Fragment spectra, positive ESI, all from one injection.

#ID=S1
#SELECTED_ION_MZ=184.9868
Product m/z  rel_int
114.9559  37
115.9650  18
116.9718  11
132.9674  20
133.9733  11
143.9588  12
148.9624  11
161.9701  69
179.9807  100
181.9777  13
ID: Reads as inorganic or metal-containing ion. Estimated probability 0.80. It comes off at 10.0 min.

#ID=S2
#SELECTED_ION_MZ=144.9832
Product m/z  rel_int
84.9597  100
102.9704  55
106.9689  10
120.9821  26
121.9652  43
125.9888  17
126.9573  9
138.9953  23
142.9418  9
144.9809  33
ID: Reads as inorganic or metal-containing ion. Estimated probability 0.80. It comes off at 10.0 min.

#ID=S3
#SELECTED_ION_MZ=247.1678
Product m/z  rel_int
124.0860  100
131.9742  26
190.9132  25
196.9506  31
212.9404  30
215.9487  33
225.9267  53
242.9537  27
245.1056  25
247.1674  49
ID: Ion formula probably C12H19N6+. This scan alone may not settle the call. Some main peaks are unassigned, so the spectrum may be mixed. It comes off at 10.0 min.

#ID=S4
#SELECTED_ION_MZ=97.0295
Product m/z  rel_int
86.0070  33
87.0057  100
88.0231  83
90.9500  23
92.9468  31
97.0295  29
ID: Ion formula probably C5H5O2+. This scan alone may not settle the call. Some main peaks are unassigned, so the spectrum may be mixed. It comes off at 10.0 min.

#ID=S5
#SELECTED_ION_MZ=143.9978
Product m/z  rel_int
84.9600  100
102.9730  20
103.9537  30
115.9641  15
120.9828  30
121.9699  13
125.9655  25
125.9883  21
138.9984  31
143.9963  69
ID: Reads as inorganic or metal-containing ion. This scan alone may not settle the call. Estimated probability 0.78. It comes off at 10.0 min.

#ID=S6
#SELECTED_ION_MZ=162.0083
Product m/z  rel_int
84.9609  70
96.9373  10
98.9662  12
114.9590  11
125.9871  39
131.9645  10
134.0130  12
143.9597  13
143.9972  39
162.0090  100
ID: Reads as inorganic or metal-containing ion. This scan alone may not settle the call. Estimated probability 0.76. It comes off at 10.0 min.

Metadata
Organism or sample type: Homo sapiens
Instrument: maXis
Preparation in this study: Skin swabbed with moist swab (50% ethanol), extracted in ethanol-water 1:1, internal standards sulfadimethoxine and sulfachloropyridazine; reverse phase C18, ESI positive, maXis QTOF.
Study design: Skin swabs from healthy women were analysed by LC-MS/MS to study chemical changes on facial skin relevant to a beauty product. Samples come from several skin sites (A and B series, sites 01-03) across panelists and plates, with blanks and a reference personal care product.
Material: facial skin swab
Method: C18 reverse phase, ESI positive, maXis
Clinical group: healthy
Extract: ethanol-water 1:1
Data set: Shiseido skin samples
